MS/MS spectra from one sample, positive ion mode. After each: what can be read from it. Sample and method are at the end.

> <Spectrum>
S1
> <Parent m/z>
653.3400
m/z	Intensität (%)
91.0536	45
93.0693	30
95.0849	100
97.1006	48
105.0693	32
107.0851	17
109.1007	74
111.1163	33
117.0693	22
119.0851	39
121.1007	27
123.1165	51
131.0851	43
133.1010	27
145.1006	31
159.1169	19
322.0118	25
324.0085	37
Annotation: By mass alone: 159.1169 C12H15+, 145.1006 C11H13+, 133.1010 C10H13+, 131.0851 C10H11+, 123.1165 C9H15+, 121.1007 C9H13+, 119.0851 C9H11+, 117.0693 C9H9+, 111.1163 C8H15+, 109.1007 C8H13+, 107.0851 C8H11+, 105.0693 C8H9+, 97.1006 C7H13+, 95.0849 C7H11+, 93.0693 C7H9+, 91.0536 C7H7+. Elutes at 3161 s.

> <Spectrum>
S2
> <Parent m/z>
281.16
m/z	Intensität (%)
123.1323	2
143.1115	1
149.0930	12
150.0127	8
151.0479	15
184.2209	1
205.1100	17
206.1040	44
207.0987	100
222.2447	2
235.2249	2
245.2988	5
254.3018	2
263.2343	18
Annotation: Not annotated. Elutes at 4731 s.

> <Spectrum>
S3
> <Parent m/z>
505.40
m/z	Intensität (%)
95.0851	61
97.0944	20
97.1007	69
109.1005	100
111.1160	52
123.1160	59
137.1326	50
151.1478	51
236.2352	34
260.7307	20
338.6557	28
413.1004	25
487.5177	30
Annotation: By mass alone: 151.1478 C11H19+, 137.1326 C10H17+, 123.1160 C9H15+, 111.1160 C8H15+, 109.1005 C8H13+, 97.1007 C7H13+, 95.0851 C7H11+. Elutes at 4146 s.

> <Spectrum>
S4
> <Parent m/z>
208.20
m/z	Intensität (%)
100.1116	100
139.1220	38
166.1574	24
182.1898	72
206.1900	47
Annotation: Unassigned. Elutes at 4701 s.

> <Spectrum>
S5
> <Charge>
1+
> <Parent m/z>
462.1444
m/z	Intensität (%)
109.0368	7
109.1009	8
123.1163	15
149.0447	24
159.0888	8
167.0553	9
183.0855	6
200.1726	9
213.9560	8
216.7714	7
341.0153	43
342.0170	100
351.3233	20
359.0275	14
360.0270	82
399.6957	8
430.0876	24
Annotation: By mass alone: 123.1163 C9H15+, 109.1009 C8H13+. Elutes at 3018 s.

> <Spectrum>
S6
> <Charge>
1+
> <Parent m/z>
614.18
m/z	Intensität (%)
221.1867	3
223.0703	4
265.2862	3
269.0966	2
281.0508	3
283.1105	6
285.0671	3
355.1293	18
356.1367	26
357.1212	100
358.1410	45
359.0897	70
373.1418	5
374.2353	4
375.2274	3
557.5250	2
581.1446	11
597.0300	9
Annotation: No confident match or formula. Elutes at 3543 s.

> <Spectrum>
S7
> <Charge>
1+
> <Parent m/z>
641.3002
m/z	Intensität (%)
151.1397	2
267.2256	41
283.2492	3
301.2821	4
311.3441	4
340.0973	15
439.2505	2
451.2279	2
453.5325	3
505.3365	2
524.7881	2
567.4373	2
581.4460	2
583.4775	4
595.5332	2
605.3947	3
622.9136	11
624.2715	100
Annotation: Unassigned. Elutes at 5367 s.

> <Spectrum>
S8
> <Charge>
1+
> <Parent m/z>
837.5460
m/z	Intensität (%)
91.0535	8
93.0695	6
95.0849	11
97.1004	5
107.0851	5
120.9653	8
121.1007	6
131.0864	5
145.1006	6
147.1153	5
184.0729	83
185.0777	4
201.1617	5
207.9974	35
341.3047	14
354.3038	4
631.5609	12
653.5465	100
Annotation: A weak lead: PS 40:6, C46H78NO10P, [M+H]+. What was isolated is the M+1 isotope of that ion. Elutes at 2785 s.

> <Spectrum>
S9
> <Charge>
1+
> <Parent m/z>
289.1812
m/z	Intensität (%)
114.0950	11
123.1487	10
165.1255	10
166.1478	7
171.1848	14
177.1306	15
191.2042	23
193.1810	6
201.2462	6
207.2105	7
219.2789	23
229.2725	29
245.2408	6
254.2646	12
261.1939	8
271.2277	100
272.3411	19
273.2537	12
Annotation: No confident match or formula. Elutes at 2952 s.

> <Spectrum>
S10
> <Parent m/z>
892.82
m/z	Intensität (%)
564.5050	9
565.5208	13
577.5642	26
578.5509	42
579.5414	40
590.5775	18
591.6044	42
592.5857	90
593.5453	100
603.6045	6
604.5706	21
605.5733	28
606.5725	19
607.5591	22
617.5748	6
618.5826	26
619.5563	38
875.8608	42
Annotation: Tentative composition C56H108NO6+. What was isolated is the M+2 isotope of that ion. Elutes at 4349 s.

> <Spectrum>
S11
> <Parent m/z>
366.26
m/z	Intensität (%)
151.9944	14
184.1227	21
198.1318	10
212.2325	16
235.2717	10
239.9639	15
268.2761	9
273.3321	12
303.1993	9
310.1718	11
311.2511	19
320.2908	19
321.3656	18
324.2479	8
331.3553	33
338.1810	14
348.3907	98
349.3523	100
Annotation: Not annotated. Elutes at 3922 s.

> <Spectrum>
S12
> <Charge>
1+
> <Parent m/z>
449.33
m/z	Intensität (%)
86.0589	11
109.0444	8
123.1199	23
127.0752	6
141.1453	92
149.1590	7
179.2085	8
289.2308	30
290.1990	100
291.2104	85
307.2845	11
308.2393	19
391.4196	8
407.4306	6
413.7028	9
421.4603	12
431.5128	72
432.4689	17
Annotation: By mass alone: 127.0752 C7H11O2+. Elutes at 4003 s.

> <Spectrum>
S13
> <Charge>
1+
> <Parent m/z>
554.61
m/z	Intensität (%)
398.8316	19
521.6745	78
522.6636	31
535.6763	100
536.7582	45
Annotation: Reads as inorganic or metal-containing ion. Elutes at 4440 s.

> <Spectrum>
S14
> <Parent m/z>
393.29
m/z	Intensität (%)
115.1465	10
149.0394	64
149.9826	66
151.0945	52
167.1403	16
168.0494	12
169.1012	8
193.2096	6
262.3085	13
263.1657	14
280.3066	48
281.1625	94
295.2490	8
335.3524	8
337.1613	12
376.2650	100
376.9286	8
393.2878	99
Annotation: By mass alone: 169.1012 C13H13+. Elutes at 5232 s.

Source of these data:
Organism or sample type: Homo sapiens
MS platform: LTQ Orbitrap Velos
Treatment: icMERS-CoV infection
Method: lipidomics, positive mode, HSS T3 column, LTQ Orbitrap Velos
Extract: MPLEx chloroform phase (lipids)
Material: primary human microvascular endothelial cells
Time: 24 h
Study: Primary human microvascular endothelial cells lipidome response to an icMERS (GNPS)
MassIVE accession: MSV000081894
